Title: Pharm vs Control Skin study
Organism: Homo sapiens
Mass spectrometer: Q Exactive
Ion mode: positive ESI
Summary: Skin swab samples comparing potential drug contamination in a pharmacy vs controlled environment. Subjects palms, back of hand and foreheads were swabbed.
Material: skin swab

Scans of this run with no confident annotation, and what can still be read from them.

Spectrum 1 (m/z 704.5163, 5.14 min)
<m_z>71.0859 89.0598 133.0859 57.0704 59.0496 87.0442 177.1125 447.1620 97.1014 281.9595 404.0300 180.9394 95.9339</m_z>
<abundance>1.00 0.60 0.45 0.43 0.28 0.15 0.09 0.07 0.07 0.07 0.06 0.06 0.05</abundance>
<ion>"C5H11+" "C4H9O2+" "C6H13O3+" "C4H9+" "C3H7O+" "C4H7O2+" "C8H17O4+" "" "C7H13+" "" "" "" ""</ion>
Best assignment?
C34H74NO13+; most likely C34H70O13 as [M+NH4]+. No structure assigned. Likely class: Organooxygen compounds.
Candidates for C34H70O13 [M+NH4]+, with the chance of each: CCCCCCCCOCC(C)OCC(C)OCCOCCOCCOCCOCCOCCOCCOCCOCCOCCO (in silico) (21%); none of these (79%)

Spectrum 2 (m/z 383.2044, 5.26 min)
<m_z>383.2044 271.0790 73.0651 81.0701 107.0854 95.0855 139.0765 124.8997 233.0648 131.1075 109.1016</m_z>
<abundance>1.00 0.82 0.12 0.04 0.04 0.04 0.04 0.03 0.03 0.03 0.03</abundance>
<ion>"C18H32NaO7+ (precursor)" "C10H16NaO7+" "C4H9O+" "C6H9+" "C8H11+" "C7H11+" "C8H11O2+" "" "" "" ""</ion>
Annotation?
[M+Na]+ of C18H32O7; best candidate, uncertain: Tributyl citrate, CCCCOC(=O)CC(O)(CC(=O)OCCCC)C(=O)OCCCC. Likely class: Carboxylic acids and derivatives.
Candidates for C18H32O7 [M+Na]+, with the chance of each: Tributyl citrate, CCCCOC(=O)CC(O)(CC(=O)OCCCC)C(=O)OCCCC (66%); none of these (34%)

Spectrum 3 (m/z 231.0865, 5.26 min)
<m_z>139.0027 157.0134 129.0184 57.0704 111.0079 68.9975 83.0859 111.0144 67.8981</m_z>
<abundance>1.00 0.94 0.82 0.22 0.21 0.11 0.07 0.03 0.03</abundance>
<ion>"" "C6H5O5+" "C5H5O4+" "C4H9+" "C5H3O3+" "C3HO2+" "C6H11+" "" ""</ion>
Identity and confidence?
Composition C10H15O6+; not identified further.
